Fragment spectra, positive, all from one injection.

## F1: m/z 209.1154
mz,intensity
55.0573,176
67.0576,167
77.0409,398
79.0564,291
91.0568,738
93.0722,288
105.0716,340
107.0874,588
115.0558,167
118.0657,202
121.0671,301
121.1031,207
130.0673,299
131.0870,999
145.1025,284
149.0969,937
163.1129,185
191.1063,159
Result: Best ion formula, uncertain: C12H17O3+. This ion alone may not settle the call. Some main peaks are unassigned, so the spectrum may be mixed. Elutes at 250 s.

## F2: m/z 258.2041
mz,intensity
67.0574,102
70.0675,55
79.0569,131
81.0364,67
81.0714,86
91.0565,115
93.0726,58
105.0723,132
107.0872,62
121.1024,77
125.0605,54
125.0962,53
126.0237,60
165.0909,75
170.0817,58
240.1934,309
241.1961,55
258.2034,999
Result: Formula: undetermined. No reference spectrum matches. Elutes at 250 s.

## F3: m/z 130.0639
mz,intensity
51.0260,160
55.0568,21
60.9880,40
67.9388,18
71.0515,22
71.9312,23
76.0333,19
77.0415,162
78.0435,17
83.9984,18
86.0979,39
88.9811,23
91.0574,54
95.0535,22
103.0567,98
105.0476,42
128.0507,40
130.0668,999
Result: The ion is C9H8N+. Elutes at 252 s.

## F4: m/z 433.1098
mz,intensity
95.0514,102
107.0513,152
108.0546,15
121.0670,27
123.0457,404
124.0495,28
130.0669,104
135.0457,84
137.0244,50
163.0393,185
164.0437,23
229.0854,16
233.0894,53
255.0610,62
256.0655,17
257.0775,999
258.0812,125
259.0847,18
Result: Fragments with one fitting formula: 130.0669 C9H8N+, 123.0457 C7H7O2+. Formula: undetermined. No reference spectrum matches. Elutes at 252 s.

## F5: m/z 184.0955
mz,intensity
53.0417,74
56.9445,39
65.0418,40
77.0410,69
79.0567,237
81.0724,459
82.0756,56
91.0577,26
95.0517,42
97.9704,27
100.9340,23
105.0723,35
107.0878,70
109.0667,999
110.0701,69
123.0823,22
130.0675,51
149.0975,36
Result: Best ion formula, uncertain: C9H14NO3+. This spectrum alone may not be enough to confirm it. Some main peaks are unassigned, so the spectrum may be mixed. Elutes at 253 s.

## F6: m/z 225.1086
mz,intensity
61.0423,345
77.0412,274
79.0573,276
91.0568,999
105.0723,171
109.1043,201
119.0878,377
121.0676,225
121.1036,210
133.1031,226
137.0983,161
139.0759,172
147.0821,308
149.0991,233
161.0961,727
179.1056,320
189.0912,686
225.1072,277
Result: Best ion formula, uncertain: C10H18NaO4+. This spectrum alone may not be enough to confirm it. Some main peaks are unassigned, so the spectrum may be mixed. Elutes at 256 s.

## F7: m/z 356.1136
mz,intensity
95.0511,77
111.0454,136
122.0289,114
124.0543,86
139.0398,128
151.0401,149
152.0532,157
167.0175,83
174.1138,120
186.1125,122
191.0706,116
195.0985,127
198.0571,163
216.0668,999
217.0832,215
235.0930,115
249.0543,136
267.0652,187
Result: Likely formula C16H21NO6S ([M+H]+, ion C16H22NO6S+). (p = 0.77). Elutes at 264 s.
Annotated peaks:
- 111.0454 C6H7O2+
- 139.0398 C7H7O3+
- 151.0401 C8H7O3+
- 152.0532 C8H10NS+
- 167.0175 C8H7O2S+
- 174.1138 C8H16NO3+
- 186.1125 C9H16NO3+
- 191.0706 C11H11O3+
- 216.0668 C12H10NO3+

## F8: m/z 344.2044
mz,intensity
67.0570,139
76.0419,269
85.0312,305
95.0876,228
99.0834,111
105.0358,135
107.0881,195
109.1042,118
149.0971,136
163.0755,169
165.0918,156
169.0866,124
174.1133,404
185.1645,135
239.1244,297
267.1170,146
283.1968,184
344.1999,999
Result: Formula: undetermined. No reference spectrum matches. Elutes at 268 s.

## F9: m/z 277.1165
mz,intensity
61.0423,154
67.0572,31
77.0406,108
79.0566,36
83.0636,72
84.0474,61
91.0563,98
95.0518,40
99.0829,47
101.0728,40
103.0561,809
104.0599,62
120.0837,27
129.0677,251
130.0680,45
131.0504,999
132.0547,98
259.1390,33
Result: Best ion formula, uncertain: C14H17N2O4+. This spectrum alone may not be enough to confirm it. (p = 0.67). Elutes at 270 s.
Annotated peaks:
- 129.0677 C5H9N2O2+
- 131.0504 C9H7O+

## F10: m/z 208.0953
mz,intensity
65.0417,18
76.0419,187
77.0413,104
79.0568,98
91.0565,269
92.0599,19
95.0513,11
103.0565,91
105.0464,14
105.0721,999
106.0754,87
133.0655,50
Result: Best ion formula, uncertain: C11H14NO3+. This spectrum alone may not be enough to confirm it. Some main peaks are unassigned, so the spectrum may be mixed. Elutes at 272 s.

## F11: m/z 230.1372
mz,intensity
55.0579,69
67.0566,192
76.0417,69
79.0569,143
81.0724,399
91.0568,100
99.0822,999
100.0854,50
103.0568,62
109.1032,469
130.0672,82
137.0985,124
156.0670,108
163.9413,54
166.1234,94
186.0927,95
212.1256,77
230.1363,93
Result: The ion is C11H20NO4+. A better scan would help confirm this. Some main peaks are unassigned, so the spectrum may be mixed. Elutes at 272 s.

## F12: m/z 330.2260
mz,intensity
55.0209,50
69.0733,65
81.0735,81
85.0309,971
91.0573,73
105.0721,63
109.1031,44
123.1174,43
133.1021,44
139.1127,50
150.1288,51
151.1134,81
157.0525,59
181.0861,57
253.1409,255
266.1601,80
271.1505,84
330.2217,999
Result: Fragments with one fitting formula: 150.1288 C10H16N+. Formula: undetermined. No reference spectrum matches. Elutes at 274 s.

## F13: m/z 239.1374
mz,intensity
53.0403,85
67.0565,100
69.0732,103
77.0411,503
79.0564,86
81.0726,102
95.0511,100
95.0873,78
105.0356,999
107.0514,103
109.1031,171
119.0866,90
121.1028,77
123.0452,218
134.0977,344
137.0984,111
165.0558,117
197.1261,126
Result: Best ion formula, uncertain: C12H19N2O3+. This spectrum alone may not be enough to confirm it. Some main peaks are unassigned, so the spectrum may be mixed. Elutes at 277 s.

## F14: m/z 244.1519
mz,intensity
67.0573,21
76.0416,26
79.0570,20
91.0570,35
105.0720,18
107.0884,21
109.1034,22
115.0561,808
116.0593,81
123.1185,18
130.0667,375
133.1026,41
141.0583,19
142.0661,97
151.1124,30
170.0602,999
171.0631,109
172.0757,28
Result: Formula: undetermined. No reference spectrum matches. Elutes at 278 s.

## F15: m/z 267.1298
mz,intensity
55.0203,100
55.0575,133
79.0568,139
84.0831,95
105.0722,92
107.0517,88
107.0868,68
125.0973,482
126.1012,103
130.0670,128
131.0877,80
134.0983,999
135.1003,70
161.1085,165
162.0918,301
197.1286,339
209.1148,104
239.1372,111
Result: Losses from the precursor: CO to 239.1372. Fragments with one fitting formula: 134.0983 C9H12N+, 130.0670 C9H8N+. Formula: undetermined. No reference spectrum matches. Elutes at 278 s.

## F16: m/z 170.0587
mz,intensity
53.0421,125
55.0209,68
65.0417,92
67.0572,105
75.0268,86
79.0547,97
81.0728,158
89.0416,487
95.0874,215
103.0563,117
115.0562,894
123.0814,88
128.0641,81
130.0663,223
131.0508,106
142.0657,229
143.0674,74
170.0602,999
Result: Likely formula C11H7NO ([M+H]+, ion C11H8NO+). Some main peaks are unassigned, so the spectrum may be mixed. Elutes at 280 s.

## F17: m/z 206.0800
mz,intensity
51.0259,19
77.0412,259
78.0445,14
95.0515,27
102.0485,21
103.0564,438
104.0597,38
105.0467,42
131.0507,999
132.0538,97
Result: Best ion formula, uncertain: C11H12NO3+. This spectrum alone may not be enough to confirm it. (p = 0.66). Elutes at 282 s.
Annotated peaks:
- 131.0507 C9H7O+ (loss of C2H5NO2)

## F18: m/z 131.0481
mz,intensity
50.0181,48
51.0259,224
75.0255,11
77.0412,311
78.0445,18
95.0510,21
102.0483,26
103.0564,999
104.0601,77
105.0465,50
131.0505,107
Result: Best ion formula, uncertain: C9H7O+. This spectrum alone may not be enough to confirm it. Elutes at 282 s.

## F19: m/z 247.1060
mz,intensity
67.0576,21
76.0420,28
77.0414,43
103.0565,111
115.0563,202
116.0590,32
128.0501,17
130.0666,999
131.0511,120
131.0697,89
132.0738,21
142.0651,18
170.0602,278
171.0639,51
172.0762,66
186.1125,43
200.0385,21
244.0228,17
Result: [M+H]+ of C13H14N2O3; best candidate, uncertain: N-Acetyltryptophan, CC(=O)NC(Cc1c[nH]c2ccccc12)C(=O)O. A better scan would help confirm this. (p = 0.69). Elutes at 282 s.
Annotated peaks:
- 130.0666 C9H8N+
- 170.0602 C11H8NO+ (loss of C2H7NO2)
- 172.0762 C11H10NO+ (loss of C2H5NO2)
Chance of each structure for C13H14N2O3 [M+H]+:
- 0.69 N-Acetyltryptophan, CC(=O)NC(Cc1c[nH]c2ccccc12)C(=O)O
- 0.31 something else

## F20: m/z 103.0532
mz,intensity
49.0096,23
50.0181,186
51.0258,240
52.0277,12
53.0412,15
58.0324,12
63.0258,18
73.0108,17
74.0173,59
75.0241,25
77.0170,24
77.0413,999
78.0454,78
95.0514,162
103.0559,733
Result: Best ion formula, uncertain: C8H7+. Possibly formed in the source. Some main peaks are unassigned, so the spectrum may be mixed. Elutes at 283 s.

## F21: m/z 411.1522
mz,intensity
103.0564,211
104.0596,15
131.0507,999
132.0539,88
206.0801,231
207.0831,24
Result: Likely formula C22H22N2O6 ([M+H]+, ion C22H23N2O6+). (p = 0.72). Elutes at 284 s.
Annotated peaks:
- 131.0507 C9H7O+

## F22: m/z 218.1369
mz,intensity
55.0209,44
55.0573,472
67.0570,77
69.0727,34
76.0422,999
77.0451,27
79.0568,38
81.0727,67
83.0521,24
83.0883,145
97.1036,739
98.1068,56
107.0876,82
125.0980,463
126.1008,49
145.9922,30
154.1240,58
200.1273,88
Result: Best ion formula, uncertain: C10H20NO4+. This spectrum alone may not be enough to confirm it. Some main peaks are unassigned, so the spectrum may be mixed. Elutes at 285 s.

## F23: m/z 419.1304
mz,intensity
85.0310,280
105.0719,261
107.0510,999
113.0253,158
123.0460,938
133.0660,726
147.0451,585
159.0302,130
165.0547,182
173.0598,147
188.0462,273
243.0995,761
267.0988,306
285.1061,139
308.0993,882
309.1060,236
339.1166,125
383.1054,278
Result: Best ion formula, uncertain: C21H23O9+. This spectrum alone may not be enough to confirm it. Some main peaks are unassigned, so the spectrum may be mixed. Elutes at 288 s.

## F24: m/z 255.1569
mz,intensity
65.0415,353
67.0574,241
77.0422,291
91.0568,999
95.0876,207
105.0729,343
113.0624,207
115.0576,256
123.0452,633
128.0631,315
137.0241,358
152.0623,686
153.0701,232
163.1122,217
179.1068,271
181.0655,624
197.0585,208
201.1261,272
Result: Best ion formula, uncertain: C14H23O4+. Elutes at 289 s.

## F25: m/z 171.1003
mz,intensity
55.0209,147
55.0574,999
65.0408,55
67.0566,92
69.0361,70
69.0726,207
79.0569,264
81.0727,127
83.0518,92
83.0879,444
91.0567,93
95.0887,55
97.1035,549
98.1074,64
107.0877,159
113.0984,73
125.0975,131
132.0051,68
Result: Losses from the precursor: CH2O2 to 125.0975. Formula: undetermined. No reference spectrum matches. Elutes at 290 s.

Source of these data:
Sample origin: Mus musculus
MS platform: impact II
This injection: method: reversed-phase C18, positive mode, Impact II QTOF
Title: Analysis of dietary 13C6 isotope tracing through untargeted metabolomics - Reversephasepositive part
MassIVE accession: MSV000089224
